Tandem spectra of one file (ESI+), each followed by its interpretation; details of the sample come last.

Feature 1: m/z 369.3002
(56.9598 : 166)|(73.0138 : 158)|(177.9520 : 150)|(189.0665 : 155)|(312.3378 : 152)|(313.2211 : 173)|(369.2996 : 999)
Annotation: Ion formula probably C22H41O4+. A better scan would help confirm this. tR 1376 s. CE 23.

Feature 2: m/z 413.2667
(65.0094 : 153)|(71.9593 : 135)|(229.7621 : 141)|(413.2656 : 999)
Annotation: Ion formula probably C24H38NaO4+. A better scan would help confirm this. tR 1376 s. CE 23.

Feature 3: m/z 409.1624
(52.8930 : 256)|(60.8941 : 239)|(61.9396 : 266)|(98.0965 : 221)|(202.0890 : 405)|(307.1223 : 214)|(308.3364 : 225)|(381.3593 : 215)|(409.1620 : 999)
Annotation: Ion formula probably C22H26NaO6+. This ion alone may not settle the call. Much of the strong signal is not assigned to this ion. tR 1378 s. CE 23.

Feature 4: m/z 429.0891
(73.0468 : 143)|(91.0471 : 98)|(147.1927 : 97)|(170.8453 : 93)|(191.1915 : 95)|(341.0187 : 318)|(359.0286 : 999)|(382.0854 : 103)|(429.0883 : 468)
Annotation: Reads as siloxane background ion. Confidence 0.95. tR 1378 s. CE 23.

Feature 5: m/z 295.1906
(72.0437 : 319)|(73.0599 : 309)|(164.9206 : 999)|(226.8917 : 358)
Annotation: Ion formula probably C17H27O4+. This ion alone may not settle the call. Much of the strong signal is not assigned to this ion. The spectrum may be mixed. tR 1379 s. CE 23.

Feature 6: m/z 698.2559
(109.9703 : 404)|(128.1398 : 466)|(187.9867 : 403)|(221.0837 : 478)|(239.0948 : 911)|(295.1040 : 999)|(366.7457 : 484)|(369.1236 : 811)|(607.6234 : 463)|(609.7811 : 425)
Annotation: Reads as siloxane background ion. A better scan would help confirm this. Confidence 0.93. tR 1380 s. CE 23.

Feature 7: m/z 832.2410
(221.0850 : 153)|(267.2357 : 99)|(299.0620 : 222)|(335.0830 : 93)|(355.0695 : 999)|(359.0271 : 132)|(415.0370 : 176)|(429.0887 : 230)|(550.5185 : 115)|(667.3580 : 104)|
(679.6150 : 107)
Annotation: Reads as siloxane background ion. Confidence 0.95. tR 1380 s. CE 23.

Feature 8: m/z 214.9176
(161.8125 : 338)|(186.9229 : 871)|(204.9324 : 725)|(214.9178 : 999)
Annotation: Ion formula probably C5HClNaO4S+. A better scan would help confirm this. tR 1381 s. CE 23.

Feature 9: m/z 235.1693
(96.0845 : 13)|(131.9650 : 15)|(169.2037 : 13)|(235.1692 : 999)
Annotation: The ion is C15H23O2+. A better scan would help confirm this. tR 1381 s. CE 23.

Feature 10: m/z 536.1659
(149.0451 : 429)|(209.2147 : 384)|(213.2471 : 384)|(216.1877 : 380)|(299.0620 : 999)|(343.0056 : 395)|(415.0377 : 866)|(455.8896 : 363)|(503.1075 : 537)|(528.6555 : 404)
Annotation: Reads as siloxane background ion. A better scan would help confirm this. Confidence 0.93. tR 1382 s. CE 23.

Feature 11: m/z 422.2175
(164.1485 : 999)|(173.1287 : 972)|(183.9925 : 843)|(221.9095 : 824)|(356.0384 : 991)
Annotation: Ion formula probably C22H32NO7+. This ion alone may not settle the call. Much of the strong signal is not assigned to this ion. tR 1382 s. CE 23.

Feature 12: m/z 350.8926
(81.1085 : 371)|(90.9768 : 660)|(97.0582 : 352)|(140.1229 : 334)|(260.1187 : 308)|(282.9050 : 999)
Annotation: Reads as inorganic or metal-containing ion. A better scan would help confirm this. Confidence 0.78. tR 1383 s. CE 23.

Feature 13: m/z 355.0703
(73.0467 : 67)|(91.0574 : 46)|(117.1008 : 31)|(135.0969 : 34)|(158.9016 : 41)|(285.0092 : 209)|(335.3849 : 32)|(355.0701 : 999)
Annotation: Reads as siloxane background ion. Confidence 0.95. tR 1383 s. CE 23.

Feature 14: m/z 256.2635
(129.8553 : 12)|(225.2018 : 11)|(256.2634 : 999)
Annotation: The ion is C16H34NO+. A better scan would help confirm this. tR 1385 s. CE 23.

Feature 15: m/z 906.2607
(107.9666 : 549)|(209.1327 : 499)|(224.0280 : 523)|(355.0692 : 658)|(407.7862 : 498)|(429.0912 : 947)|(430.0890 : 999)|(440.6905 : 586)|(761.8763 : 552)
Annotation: Reads as siloxane background ion. A better scan would help confirm this. Confidence 0.93. tR 1385 s. CE 23.

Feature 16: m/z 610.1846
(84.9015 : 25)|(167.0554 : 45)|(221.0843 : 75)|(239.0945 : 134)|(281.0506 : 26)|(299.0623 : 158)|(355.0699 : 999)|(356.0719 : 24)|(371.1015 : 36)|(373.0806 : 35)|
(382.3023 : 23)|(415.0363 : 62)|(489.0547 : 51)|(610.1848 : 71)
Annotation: Reads as siloxane background ion. Confidence 0.95. tR 1385 s. CE 23.

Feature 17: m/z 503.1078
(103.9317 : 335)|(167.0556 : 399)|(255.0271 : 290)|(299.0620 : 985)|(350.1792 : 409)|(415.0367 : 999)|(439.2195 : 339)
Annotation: Reads as siloxane background ion. A better scan would help confirm this. Confidence 0.93. tR 1385 s. CE 23.

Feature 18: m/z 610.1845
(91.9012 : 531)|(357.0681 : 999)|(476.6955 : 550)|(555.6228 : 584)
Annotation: Reads as siloxane background ion. A better scan would help confirm this. Confidence 0.93. tR 1387 s. CE 23.

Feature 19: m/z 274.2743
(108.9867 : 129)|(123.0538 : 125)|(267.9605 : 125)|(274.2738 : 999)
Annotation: Ion formula probably C16H36NO2+. tR 1388 s. CE 23.

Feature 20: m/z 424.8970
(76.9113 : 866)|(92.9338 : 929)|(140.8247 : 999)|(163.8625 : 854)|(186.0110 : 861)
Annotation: Reads as inorganic or metal-containing ion. Confidence 0.65. tR 1388 s. CE 23.

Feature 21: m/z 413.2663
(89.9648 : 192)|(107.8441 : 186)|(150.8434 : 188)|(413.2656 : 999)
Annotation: Ion formula probably C24H38NaO4+. A better scan would help confirm this. The spectrum may be mixed. tR 1389 s. CE 23.

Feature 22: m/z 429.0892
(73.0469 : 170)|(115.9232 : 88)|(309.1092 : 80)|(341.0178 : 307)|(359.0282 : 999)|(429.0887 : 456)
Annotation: Reads as siloxane background ion. A better scan would help confirm this. Confidence 0.93. tR 1389 s. CE 23.

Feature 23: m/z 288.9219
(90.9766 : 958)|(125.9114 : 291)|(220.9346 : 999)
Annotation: Reads as inorganic or metal-containing ion. A better scan would help confirm this. Confidence 0.78. tR 1390 s. CE 23.

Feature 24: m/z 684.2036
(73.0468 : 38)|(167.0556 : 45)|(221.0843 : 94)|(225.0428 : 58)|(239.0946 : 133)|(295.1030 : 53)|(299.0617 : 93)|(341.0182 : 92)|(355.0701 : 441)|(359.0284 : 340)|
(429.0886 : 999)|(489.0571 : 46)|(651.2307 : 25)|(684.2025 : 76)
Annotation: Reads as siloxane background ion. Confidence 0.95. tR 1391 s. CE 23.

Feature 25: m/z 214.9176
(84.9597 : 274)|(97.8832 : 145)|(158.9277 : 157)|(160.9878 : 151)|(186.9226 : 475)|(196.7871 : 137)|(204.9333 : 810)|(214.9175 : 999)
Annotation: Reads as inorganic or metal-containing ion. Confidence 0.80. tR 1392 s. CE 23.

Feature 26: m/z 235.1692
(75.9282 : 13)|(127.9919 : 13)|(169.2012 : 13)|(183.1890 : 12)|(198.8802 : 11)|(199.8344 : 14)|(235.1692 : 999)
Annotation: Ion formula probably C15H23O2+. A better scan would help confirm this. tR 1392 s. CE 23.

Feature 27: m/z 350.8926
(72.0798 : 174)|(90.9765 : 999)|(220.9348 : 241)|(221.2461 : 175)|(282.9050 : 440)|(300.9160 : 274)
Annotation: Reads as inorganic or metal-containing ion. Confidence 0.80. tR 1394 s. CE 23.

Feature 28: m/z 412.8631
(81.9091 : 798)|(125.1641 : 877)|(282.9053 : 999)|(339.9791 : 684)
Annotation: Reads as inorganic or metal-containing ion. Confidence 0.65. The spectrum may be mixed. tR 1394 s. CE 23.

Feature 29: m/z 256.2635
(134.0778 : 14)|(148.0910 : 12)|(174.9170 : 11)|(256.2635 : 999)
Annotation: Ion formula probably C16H34NO+. tR 1395 s. CE 23.

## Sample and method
Organism or sample type: Homo sapiens
MS platform: Thermo Orbitrap Exploris 240
Strain: HFF-hTERT fibroblasts
Time: 72 hours post infection
Material: cultured fibroblast cells
Treatment: mock infection
Sample: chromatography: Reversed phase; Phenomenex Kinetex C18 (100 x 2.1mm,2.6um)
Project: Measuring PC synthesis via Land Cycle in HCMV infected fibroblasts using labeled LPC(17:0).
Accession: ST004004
